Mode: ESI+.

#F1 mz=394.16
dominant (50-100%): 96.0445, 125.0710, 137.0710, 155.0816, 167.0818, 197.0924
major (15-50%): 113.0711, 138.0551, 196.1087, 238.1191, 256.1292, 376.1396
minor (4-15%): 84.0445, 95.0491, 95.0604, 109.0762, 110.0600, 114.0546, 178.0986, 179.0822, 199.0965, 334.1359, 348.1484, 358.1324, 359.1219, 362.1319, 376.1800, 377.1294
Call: By mass alone: 167.0818 C8H11N2O2+, 155.0816 C7H11N2O2+, 138.0551 C7H8NO2+, 137.0710 C7H9N2O+, 125.0710 C6H9N2O+, 114.0546 C5H8NO2+, 113.0711 C5H9N2O+, 110.0600 C6H8NO+, 109.0762 C6H9N2+, 96.0445 C5H6NO+, 95.0604 C5H7N2+, 95.0491 C6H7O+, 84.0445 C4H6NO+. No formula scored well. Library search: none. RT = 3.3 min

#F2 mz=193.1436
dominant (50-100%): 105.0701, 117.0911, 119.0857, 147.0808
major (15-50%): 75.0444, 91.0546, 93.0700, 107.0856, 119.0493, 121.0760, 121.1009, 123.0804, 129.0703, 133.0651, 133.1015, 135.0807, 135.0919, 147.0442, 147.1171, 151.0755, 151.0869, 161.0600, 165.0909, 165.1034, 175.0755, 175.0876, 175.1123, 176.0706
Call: By mass alone: 135.0919 C8H11N2+, 121.0760 C7H9N2+, 117.0911 C6H13O2+, 75.0444 C3H7O2+. No formula scored well. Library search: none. RT = 3.5 min

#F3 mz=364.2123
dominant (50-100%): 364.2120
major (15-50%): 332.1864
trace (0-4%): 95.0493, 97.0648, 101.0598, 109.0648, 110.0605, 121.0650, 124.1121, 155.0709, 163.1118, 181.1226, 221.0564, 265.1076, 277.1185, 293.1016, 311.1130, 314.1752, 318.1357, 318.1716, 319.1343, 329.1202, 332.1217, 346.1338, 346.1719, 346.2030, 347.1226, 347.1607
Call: By mass alone: 124.1121 C8H14N+, 110.0605 C6H8NO+, 109.0648 C7H9O+, 101.0598 C5H9O2+, 97.0648 C6H9O+. No formula scored well. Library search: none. RT = 3.5 min

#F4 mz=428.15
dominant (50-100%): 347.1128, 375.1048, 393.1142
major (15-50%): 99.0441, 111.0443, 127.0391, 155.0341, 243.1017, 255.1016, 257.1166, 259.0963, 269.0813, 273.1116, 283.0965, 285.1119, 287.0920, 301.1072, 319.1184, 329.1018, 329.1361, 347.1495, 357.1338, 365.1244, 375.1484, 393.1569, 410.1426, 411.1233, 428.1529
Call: By mass alone: 127.0391 C6H7O3+, 111.0443 C6H7O2+, 99.0441 C5H7O2+. No formula scored well. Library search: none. RT = 3.4 min

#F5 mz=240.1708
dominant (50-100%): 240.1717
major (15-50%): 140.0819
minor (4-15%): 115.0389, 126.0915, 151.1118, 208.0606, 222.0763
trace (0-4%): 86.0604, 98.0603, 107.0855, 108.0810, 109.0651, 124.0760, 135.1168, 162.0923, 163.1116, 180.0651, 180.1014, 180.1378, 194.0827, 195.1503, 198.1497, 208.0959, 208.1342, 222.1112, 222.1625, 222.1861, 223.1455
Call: By mass alone: 151.1118 C10H15O+, 140.0819 C6H10N3O+, 135.1168 C10H15+, 126.0915 C7H12NO+, 124.0760 C7H10NO+, 109.0651 C7H9O+, 108.0810 C7H10N+, 107.0855 C8H11+, 98.0603 C5H8NO+, 86.0604 C4H8NO+. No formula scored well. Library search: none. RT = 3.6 min

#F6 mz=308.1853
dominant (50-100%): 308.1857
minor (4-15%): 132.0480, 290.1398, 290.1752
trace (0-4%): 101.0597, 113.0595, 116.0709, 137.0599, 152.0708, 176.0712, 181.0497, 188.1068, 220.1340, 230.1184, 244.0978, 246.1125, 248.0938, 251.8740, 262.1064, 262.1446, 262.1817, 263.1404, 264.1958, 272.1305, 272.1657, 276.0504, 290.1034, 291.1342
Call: By mass alone: 152.0708 C8H10NO2+, 116.0709 C5H10NO2+, 101.0597 C5H9O2+. No formula scored well. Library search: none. RT = 3.5 min

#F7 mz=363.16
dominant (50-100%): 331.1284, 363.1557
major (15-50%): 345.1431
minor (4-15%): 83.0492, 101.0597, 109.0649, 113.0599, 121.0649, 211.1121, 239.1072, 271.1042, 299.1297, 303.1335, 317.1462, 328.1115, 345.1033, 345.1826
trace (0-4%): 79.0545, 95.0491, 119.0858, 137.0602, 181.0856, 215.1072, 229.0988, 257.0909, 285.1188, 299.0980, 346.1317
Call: By mass alone: 137.0602 C8H9O2+, 121.0649 C8H9O+, 119.0858 C9H11+, 113.0599 C6H9O2+, 109.0649 C7H9O+, 101.0597 C5H9O2+, 95.0491 C6H7O+, 83.0492 C5H7O+, 79.0545 C6H7+. No formula scored well. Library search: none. RT = 3.4 min

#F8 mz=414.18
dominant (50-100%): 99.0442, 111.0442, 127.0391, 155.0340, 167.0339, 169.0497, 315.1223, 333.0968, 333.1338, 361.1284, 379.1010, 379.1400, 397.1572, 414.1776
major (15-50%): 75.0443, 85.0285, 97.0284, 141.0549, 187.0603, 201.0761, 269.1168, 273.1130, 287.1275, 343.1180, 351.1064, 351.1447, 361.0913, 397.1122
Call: Likely metal adduct ion. This scan alone may not settle the call. Estimated probability 0.73. RT = 3.6 min

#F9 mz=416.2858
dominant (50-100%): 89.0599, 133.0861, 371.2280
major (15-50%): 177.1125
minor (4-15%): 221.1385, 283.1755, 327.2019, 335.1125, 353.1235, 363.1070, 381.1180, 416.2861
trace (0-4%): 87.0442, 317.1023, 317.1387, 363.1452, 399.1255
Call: By mass alone: 133.0861 C6H13O3+, 89.0599 C4H9O2+. Commonly read as 133.0861 (polyethylene glycol unit), 89.0599 (polyethylene glycol unit), though other structures fit. No formula scored well. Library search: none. RT = 3.6 min

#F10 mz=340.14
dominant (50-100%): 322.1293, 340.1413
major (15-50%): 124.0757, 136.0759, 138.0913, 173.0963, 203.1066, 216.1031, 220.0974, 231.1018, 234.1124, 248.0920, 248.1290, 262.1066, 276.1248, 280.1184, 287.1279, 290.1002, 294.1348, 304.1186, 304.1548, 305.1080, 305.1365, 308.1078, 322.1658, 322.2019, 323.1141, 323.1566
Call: By mass alone: 136.0759 C8H10NO+, 124.0757 C7H10NO+. Commonly read as 136.0759 (tyrosine immonium), though other structures fit. No formula scored well. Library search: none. RT = 3.5 min

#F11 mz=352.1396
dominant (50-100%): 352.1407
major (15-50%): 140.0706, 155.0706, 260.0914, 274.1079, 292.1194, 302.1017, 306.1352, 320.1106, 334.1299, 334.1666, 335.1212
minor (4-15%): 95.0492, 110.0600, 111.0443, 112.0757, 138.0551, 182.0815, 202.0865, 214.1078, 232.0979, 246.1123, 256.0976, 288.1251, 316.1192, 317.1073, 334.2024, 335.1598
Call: By mass alone: 155.0706 C8H11O3+, 140.0706 C7H10NO2+, 138.0551 C7H8NO2+, 112.0757 C6H10NO+, 111.0443 C6H7O2+, 110.0600 C6H8NO+, 95.0492 C6H7O+. No formula scored well. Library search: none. RT = 3.5 min

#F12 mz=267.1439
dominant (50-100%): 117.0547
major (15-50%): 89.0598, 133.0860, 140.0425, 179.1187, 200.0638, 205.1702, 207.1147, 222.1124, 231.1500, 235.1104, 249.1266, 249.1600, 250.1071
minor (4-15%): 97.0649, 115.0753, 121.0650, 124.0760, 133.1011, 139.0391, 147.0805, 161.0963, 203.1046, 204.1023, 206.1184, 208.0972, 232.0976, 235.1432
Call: By mass alone: 133.0860 C6H13O3+, 124.0760 C7H10NO+, 117.0547 C5H9O3+, 115.0753 C6H11O2+, 89.0598 C4H9O2+. Commonly read as 133.0860 (polyethylene glycol unit), 89.0598 (polyethylene glycol unit), though other structures fit. No formula scored well. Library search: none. RT = 3.4 min

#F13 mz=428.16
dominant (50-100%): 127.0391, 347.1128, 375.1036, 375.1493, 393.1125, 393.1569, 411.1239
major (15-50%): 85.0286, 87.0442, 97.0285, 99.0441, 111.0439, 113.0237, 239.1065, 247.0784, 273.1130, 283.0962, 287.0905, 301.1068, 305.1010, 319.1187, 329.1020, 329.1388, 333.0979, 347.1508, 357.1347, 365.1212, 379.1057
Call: Likely metal adduct ion. This scan alone may not settle the call. Estimated probability 0.73. RT = 3.5 min

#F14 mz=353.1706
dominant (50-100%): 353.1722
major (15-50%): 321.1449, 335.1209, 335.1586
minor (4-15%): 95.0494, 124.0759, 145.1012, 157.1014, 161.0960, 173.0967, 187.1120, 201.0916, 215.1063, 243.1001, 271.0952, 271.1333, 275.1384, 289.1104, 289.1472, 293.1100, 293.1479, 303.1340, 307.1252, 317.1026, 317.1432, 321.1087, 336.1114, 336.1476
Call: By mass alone: 157.1014 C12H13+, 145.1012 C11H13+, 124.0759 C7H10NO+, 95.0494 C6H7O+. No formula scored well. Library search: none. RT = 3.4 min

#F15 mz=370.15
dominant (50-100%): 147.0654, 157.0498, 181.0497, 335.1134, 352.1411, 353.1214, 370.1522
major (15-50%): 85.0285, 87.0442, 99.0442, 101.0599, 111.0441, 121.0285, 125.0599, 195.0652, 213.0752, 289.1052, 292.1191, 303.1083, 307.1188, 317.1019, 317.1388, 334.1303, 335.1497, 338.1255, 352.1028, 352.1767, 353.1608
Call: By mass alone: 157.0498 C7H9O4+, 147.0654 C6H11O4+, 125.0599 C7H9O2+, 111.0441 C6H7O2+, 101.0599 C5H9O2+, 99.0442 C5H7O2+, 87.0442 C4H7O2+, 85.0285 C4H5O2+. No formula scored well. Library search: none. RT = 3.5 min

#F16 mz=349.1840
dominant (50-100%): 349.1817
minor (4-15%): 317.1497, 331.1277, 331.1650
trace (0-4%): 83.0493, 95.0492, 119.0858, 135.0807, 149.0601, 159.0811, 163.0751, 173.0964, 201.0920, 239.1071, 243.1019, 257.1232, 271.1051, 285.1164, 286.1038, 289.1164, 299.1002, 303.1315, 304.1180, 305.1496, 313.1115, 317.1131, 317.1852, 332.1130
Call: By mass alone: 135.0807 C9H11O+, 119.0858 C9H11+, 95.0492 C6H7O+, 83.0493 C5H7O+. No formula scored well. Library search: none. RT = 3.3 min

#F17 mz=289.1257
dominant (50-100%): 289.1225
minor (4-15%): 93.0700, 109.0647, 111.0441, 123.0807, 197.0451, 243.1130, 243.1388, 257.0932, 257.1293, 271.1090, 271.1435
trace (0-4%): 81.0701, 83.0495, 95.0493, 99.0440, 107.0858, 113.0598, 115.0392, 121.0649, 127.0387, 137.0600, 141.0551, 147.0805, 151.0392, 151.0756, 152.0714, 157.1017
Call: By mass alone: 157.1017 C12H13+, 123.0807 C8H11O+, 121.0649 C8H9O+, 113.0598 C6H9O2+, 111.0441 C6H7O2+, 107.0858 C8H11+, 99.0440 C5H7O2+, 95.0493 C6H7O+, 93.0700 C7H9+, 83.0495 C5H7O+, 81.0701 C6H9+. No formula scored well. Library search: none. RT = 3.4 min

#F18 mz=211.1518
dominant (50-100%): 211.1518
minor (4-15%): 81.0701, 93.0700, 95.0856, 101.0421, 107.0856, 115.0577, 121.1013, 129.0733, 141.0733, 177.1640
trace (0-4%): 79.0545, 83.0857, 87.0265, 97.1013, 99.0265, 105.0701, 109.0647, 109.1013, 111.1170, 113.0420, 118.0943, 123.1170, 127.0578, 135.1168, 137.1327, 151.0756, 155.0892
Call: By mass alone: 137.1327 C10H17+, 135.1168 C10H15+, 123.1170 C9H15+, 121.1013 C9H13+, 111.1170 C8H15+, 109.1013 C8H13+, 107.0856 C8H11+, 97.1013 C7H13+, 95.0856 C7H11+, 93.0700 C7H9+, 83.0857 C6H11+, 81.0701 C6H9+, 79.0545 C6H7+. No formula scored well. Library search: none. RT = 3.4 min

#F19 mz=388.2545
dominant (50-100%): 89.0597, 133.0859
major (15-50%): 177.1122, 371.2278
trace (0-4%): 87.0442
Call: By mass alone: 133.0859 C6H13O3+, 89.0597 C4H9O2+. Commonly read as 133.0859 (polyethylene glycol unit), 89.0597 (polyethylene glycol unit), though other structures fit. No formula scored well. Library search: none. RT = 3.6 min

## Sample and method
Source given for the study: environmental samples
Mass spectrometer: Q Exactive
Study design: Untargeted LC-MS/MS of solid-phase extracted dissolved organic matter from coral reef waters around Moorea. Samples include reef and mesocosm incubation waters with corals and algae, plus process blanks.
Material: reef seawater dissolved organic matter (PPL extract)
Extract: solid-phase extraction (PPL)
Setting: coral reef, Moorea
Dataset: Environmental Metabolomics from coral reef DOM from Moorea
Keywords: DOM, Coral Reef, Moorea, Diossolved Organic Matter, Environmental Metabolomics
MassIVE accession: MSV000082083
